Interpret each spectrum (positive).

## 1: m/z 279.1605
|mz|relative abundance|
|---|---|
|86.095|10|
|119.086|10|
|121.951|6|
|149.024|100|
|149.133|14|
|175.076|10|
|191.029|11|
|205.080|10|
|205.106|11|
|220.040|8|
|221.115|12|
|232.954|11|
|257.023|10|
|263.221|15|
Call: [M+H]+ of C16H22O4; a weak lead is Dibutyl phthalate, CCCCOC(=O)c1ccccc1C(=O)OCCCC or something close to it. Likely class: Benzene and substituted derivatives. Confidence 0.61. Retention time: 118 s.
Candidates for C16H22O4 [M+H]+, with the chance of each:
- 32% Dibutyl phthalate, CCCCOC(=O)c1ccccc1C(=O)OCCCC
- 5% Butyl isobutyl phthalate, CCCCOC(=O)c1ccccc1C(=O)OCC(C)C
- 63% not listed
Peaks:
- m/z 221.115 C13H17O3+ (C3H6O lost)
- m/z 175.076 C11H11O2+
- m/z 149.133 C11H17+
- m/z 149.024 C8H5O3+
- m/z 119.086 C9H11+

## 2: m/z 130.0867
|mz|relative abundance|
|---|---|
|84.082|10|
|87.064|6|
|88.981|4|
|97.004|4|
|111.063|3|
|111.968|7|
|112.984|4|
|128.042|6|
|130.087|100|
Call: Ion C6H12NO2+, likely [M+H]+ of C6H11NO2; structure open. Retention time: 185 s.

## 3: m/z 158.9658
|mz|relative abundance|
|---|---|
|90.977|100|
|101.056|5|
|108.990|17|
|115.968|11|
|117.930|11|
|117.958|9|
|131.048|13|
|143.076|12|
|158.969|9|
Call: Probably not a sample metabolite as such: salt cluster ion, C2H2O4Na3+. A better scan would help confirm this. Confidence 0.93. Retention time: 748 s.

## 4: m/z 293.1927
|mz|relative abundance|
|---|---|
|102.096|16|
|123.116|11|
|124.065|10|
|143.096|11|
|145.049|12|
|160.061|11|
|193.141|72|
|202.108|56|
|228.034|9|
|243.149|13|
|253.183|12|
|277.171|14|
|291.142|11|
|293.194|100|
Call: Formula: undetermined. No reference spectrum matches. Retention time: 18 s.

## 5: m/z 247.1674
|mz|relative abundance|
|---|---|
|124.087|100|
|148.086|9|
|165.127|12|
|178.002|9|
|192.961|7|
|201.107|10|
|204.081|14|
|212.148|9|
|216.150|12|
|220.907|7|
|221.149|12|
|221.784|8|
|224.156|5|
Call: Possibly a dimer of the ion at 124.087. Candidate ion formulas, none certain: C16H23O2+ 0.23. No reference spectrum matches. Retention time: 629 s.

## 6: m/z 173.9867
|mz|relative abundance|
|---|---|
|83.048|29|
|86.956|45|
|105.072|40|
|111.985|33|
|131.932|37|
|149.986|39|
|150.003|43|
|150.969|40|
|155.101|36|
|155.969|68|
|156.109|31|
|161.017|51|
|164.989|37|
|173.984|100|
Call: Tentative composition C5H4NO4S+. A better scan would help confirm this. Retention time: 91 s.

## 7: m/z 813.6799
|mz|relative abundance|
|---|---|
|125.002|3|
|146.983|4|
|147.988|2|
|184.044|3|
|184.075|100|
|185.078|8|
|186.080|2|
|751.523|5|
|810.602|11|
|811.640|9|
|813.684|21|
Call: Likely the lipid SM 42:2;O2 (C47H93N2O6P, [M+H]+). Confidence 0.74. Retention time: 620 s.
Peaks:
- m/z 813.684 C47H94N2O6P+ precursor
- m/z 146.983 C4H4O4P+

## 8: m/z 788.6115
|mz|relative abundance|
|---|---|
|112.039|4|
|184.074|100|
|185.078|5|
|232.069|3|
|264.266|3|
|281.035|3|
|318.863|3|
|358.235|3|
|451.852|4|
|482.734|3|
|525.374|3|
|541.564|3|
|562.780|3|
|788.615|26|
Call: Ion C44H87NO8P+, likely [M+H]+ of C44H86NO8P; structure open. Likely class: Glycerophospholipids. Confidence 0.83. Retention time: 551 s.

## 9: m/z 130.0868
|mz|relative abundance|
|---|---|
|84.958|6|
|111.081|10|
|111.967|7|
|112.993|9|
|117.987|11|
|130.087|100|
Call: Tentative composition C6H12NO2+. Retention time: 107 s.

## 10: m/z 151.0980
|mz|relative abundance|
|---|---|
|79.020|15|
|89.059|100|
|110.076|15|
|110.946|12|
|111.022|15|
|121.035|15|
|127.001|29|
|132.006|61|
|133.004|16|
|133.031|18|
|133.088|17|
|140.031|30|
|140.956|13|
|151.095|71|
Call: Precursor loses H2O to 133.088. Low-mass fragments fit 89.059 C4H9O2+. Often a marker: 89.059 (polyethylene glycol unit); isomers are possible. Formula: undetermined. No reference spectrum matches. Retention time: 415 s.

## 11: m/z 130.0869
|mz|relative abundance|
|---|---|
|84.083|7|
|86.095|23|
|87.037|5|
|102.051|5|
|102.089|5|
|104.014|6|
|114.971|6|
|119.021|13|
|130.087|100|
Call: Tentative composition C6H12NO2+. Retention time: 226 s.

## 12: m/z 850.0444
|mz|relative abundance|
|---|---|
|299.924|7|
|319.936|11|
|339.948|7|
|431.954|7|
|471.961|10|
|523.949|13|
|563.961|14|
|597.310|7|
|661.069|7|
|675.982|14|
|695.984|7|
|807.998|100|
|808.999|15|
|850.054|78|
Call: Precursor loses C3H6 to 807.998. Formula: undetermined. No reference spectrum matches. Retention time: 901 s.

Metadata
Instrument: maXis
Method: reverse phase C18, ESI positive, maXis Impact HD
Run type: blank
Dataset: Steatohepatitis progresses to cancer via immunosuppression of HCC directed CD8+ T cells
